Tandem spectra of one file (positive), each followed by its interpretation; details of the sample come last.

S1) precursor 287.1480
strong (>30%): 167.070 [C9H11O3+] 119.085 [C9H11+] 69.070 [C5H9+] 163.075 107.049 [C7H7O+] 135.080 [C9H11O+] 195.101 [C11H15O3+] 111.117 [C8H15+]
medium (5-30%): 197.043 169.049 [C8H9O4+]
C14H23O6+; most likely C14H22O6 as [M+H]+. No structure assigned. Retention 7.4 min.
Candidates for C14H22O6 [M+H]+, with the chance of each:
COc1cc(CCCO)cc(OC)c1OC(CO)CO 0.24
something else 0.76

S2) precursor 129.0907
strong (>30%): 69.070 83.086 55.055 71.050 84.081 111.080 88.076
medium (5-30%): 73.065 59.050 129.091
Losses from the precursor: H2O to 111.080, CH2O2 to 83.086, C2H4O2 to 69.070. By mass alone: 111.080 C7H11O+, 88.076 C4H10NO+, 84.081 C5H10N+, 83.086 C6H11+, 73.065 C4H9O+, 71.050 C4H7O+, 69.070 C5H9+, 59.050 C3H7O+, 55.055 C4H7+. Possible markers: 84.081 (lysine or pipecolate immonium). Retention 7.5 min.

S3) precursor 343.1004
strong (>30%): 181.049 [C9H9O4+]
medium (5-30%): 271.204 289.214 297.217 82.065 81.034 [C5H5O+] 231.064 [C13H11O4+] 163.075 [C10H11O2+] 155.071 [C8H11O3+] 199.059 [C9H11O5+]
C15H19O9+; most likely C15H20O10 as [M+H-H2O]+. No structure assigned. A better scan would help confirm this. Retention 7.6 min.
Candidates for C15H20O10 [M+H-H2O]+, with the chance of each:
COc1cc(C(=O)OCC2OC(O)C(O)C(O)C2O)cc(OC)c1O 0.44
Benzoic acid + 1O, 2MeO, O-Hex, COc1cc(C(=O)OC2OC(CO)C(O)C(O)C2O)cc(OC)c1O 0.07
something else 0.49

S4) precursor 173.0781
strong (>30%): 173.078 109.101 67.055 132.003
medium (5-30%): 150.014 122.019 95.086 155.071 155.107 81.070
Tentative composition C6H14NaO4+. This spectrum alone may not be enough to confirm it. Retention 7.5 min.

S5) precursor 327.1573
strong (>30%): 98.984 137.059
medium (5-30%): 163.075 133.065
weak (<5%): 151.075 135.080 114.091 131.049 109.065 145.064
Ion formula C20H23O4+; adduct and structure open. Much of the strong signal is not assigned to this ion. Retention 7.7 min.

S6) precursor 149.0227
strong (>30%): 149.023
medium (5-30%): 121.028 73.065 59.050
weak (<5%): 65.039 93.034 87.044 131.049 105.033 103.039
Ion formula C8H5O3+; adduct and structure open. A better scan would help confirm this. Retention 7.4 min.

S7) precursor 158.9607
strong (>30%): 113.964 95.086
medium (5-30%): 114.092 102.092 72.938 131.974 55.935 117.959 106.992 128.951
Likely iron adduct ion: FeC3H5NO3+. Retention 7.8 min.

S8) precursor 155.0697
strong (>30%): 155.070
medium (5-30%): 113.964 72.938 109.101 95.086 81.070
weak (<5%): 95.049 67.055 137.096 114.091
C8H11O3+; most likely C8H10O3 as [M+H]+. No structure assigned. Retention 7.8 min.

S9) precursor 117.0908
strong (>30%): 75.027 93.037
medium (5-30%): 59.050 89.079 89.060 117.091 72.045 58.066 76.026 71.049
C6H13O2+; most likely C6H12O2 as [M+H]+. No structure assigned. Much of the strong signal is not assigned to this ion. Retention 7.4 min.

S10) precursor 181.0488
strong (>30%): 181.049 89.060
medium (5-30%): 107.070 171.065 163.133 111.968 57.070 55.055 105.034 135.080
Tentative composition C9H9O4+. Retention 7.7 min.

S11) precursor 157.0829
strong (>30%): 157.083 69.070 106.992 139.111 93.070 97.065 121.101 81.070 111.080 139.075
Tentative composition C6H14NaO3+. A better scan would help confirm this. Much of the strong signal is not assigned to this ion. Retention 7.6 min.

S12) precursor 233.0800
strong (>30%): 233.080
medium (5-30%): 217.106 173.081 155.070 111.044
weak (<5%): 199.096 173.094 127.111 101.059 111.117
Tentative composition C13H13O4+. Retention 7.6 min.

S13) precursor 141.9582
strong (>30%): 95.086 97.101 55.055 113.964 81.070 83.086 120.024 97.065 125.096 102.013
Losses from the precursor: CO to 113.964. Retention 7.5 min.

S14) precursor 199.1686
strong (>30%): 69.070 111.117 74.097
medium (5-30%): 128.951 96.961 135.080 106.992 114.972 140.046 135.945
Ion formula C12H23O2+; adduct and structure open. A better scan would help confirm this. Much of the strong signal is not assigned to this ion. Retention 7.7 min.

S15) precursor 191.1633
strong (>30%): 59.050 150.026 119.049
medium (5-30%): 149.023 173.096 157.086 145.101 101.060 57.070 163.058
Tentative composition C10H23O3+. Retention 7.8 min.

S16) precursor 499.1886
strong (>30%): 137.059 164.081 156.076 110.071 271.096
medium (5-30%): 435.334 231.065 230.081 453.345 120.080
By mass alone: 156.076 C6H10N3O2+, 120.080 C8H10N+. Retention 7.5 min.

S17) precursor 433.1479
strong (>30%): 181.049 [C9H9O4+] 221.081 [C12H13O4+]
medium (5-30%): 167.071 [C9H11O3+] 193.085 [C11H13O3+] 249.076 [C13H13O5+] 233.082 403.139 [C21H23O8+] 351.717 191.037 51.044
Tentative composition C22H25O9+. Retention 7.6 min.

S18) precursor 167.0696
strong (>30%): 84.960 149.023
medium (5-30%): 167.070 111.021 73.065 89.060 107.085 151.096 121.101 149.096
C9H11O3+; most likely C9H10O3 as [M+H]+. No structure assigned. Much of the strong signal is not assigned to this ion. Retention 7.6 min.

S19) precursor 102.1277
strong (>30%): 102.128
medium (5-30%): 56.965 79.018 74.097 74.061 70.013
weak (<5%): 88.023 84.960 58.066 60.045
Tentative composition C6H16N+. A better scan would help confirm this. Retention 7.7 min.

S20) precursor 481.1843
strong (>30%): 137.059 [C8H9O2+] 297.111 [C18H17O4+]
medium (5-30%): 265.085 [C17H13O3+] 285.111 [C17H17O4+]
weak (<5%): 251.069 [C16H11O3+] 138.063 452.653 243.201 181.048 302.181
Tentative composition C27H29O8+. Retention 7.4 min.

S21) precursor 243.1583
strong (>30%): 181.085 [C10H13O3+] 59.050 [C3H7O+]
medium (5-30%): 107.086 [C8H11+] 141.091 [C8H13O2+] 125.096 [C8H13O+] 207.102 181.050 71.050 [C4H7O+] 95.086 [C7H11+] 207.137 [C13H19O2+]
Ion formula C13H23O4+; adduct and structure open. A better scan would help confirm this. Retention 7.6 min.

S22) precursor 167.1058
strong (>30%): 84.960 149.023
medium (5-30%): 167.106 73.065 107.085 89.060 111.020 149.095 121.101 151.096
C10H15O2+; most likely C10H14O2 as [M+H]+. No structure assigned. Much of the strong signal is not assigned to this ion. Retention 7.5 min.

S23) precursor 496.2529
strong (>30%): 107.049 [C7H7O+]
medium (5-30%): 187.111 [C13H15O+] 133.064 [C9H9O+] 147.080 [C10H11O+] 281.153 161.096 [C11H13O+] 108.052
weak (<5%): 188.114 121.065
[M+NH4]+ of C25H34O9; a weak lead is OCC1OC(OC(CCc2ccc(O)cc2)CC(O)CCc2ccc(O)cc2)C(O)C(O)C1O or something close to it. Retention 7.8 min.
Candidates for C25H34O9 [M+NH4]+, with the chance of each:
OCC1OC(OC(CCc2ccc(O)cc2)CC(O)CCc2ccc(O)cc2)C(O)C(O)C1O 0.52
OCC1OC(OC(CCc2ccc(O)cc2)C(O)CCCc2ccc(O)cc2)C(O)C(O)C1O 0.06
something else 0.42

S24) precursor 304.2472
strong (>30%): 111.117 [C8H15+] 69.070 [C5H9+]
medium (5-30%): 286.273 287.199 112.120 199.169 [C12H23O2+]
weak (<5%): 137.060 269.189 95.086 233.154
Likely 2,2,4-Trimethyl-1,3-pentadienol diisobutyrate, CC(C)C(=O)OCC(C)(C)C(OC(=O)C(C)C)C(C)C (C16H30O4, [M+NH4]+). Retention 7.7 min.
Candidates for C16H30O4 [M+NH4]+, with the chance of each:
2,2,4-Trimethyl-1,3-pentadienol diisobutyrate, CC(C)C(=O)OCC(C)(C)C(OC(=O)C(C)C)C(C)C 0.72
something else 0.28

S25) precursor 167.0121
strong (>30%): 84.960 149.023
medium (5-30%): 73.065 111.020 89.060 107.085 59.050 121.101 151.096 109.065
By mass alone: 59.050 C3H7O+. Retention 7.7 min.

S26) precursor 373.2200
strong (>30%): 135.116 [C10H15+] 109.101 [C8H13+] 193.158 [C13H21O+] 175.147 [C13H19+] 119.085 [C9H11+]
medium (5-30%): 95.086 [C7H11+] 133.101 [C10H13+] 211.169 [C13H23O2+] 107.085 [C8H11+] 121.101 [C9H13+]
C19H33O7+; most likely C19H32O7 as [M+H]+. No structure assigned. Retention 7.7 min.
Candidates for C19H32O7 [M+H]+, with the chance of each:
CC1=CC(=O)CC(C)(C)C1CCC(C)OC1OC(CO)C(O)C(O)C1O 0.12
something else 0.88

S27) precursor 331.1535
strong (>30%): 91.054 [C7H7+] 149.023 [C8H5O3+] 98.984
medium (5-30%): 151.075 [C9H11O2+] 137.060 [C8H9O2+] 114.091 149.060 [C9H9O2+] 255.102 [C16H15O3+] 227.105 [C15H15O2+] 163.075 [C10H11O2+]
C19H23O5+; most likely C19H22O5 as [M+H]+. No structure assigned. Retention 7.6 min.

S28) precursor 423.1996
strong (>30%): 167.070 [C9H11O3+]
medium (5-30%): 193.085 [C11H13O3+] 163.075 [C10H11O2+] 161.095 [C11H13O+] 165.091 [C10H13O2+] 155.070 [C8H11O3+] 207.102 [C12H15O3+] 161.060 [C10H9O2+] 137.096 [C9H13O+] 181.086 [C10H13O3+]
Tentatively 5,5'-Dimethoxysecoisolariciresinol, COc1cc(CC(CO)C(CO)Cc2cc(OC)c(O)c(OC)c2)cc(OC)c1O (C22H30O8, [M+H]+). Retention 7.6 min.
Candidates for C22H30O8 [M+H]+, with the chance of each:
5,5'-Dimethoxysecoisolariciresinol, COc1cc(CC(CO)C(CO)Cc2cc(OC)c(O)c(OC)c2)cc(OC)c1O 0.53
COc1cc(CC(O)C(O)CC(O)CCc2cc(OC)c(O)c(OC)c2)ccc1O 0.04
something else 0.43

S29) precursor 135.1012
strong (>30%): 73.065 [C4H9O+]
medium (5-30%): 89.060 [C4H9O2+] 107.050
weak (<5%): 59.050 74.069 95.049
Likely 2-(2-Ethoxyethoxy)ethanol, CCOCCOCCO (C6H14O3, [M+H]+). Likely class: Organooxygen compounds. Retention 7.4 min.
Candidates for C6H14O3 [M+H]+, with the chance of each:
2-(2-Ethoxyethoxy)ethanol, CCOCCOCCO 0.80
something else 0.20

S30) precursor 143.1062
strong (>30%): 84.960 97.101 [C7H13+] 55.055 [C4H7+] 83.086 [C6H11+] 120.023
medium (5-30%): 125.096 [C8H13O+] 79.018 102.013 69.070 [C5H9+] 97.065 [C6H9O+]
C8H15O2+; most likely C8H14O2 as [M+H]+. No structure assigned. Retention 7.7 min.

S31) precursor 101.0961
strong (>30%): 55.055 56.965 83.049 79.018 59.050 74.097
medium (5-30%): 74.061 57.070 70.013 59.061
Tentative composition C6H13O+. A better scan would help confirm this. Retention 7.6 min.

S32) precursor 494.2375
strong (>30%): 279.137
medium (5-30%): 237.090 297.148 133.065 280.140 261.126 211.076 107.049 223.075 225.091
Ion formula C25H36NO9+; adduct and structure open. Much of the strong signal is not assigned to this ion. Retention 7.7 min.

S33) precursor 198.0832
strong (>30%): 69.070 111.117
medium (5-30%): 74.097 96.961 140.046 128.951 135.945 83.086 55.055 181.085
Tentative composition C10H13O4+. What was isolated is the M+1 isotope of that ion. Retention 7.5 min.

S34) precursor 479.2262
strong (>30%): 107.049 [C7H7O+]
medium (5-30%): 187.111 [C13H15O+] 133.064 [C9H9O+] 147.080 [C10H11O+]
weak (<5%): 108.053 161.096 [C11H13O+] 149.060 281.154 145.064 121.065
[M+H]+ of C25H34O9; a weak lead is OCC1OC(OC(CCc2ccc(O)cc2)CC(O)CCc2ccc(O)cc2)C(O)C(O)C1O or something close to it. Retention 7.8 min.
Candidates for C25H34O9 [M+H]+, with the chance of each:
OCC1OC(OC(CCc2ccc(O)cc2)CC(O)CCc2ccc(O)cc2)C(O)C(O)C1O 0.61
OCC1OC(OC(CCCCc2ccc(O)c(O)c2)CCc2ccc(O)cc2)C(O)C(O)C1O 0.05
something else 0.34

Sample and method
Organisms in the study include: Bacteria, Fungi
Instrument: Q Exactive Plus
Setting: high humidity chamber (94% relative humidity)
Material: building material coupon swab
Title: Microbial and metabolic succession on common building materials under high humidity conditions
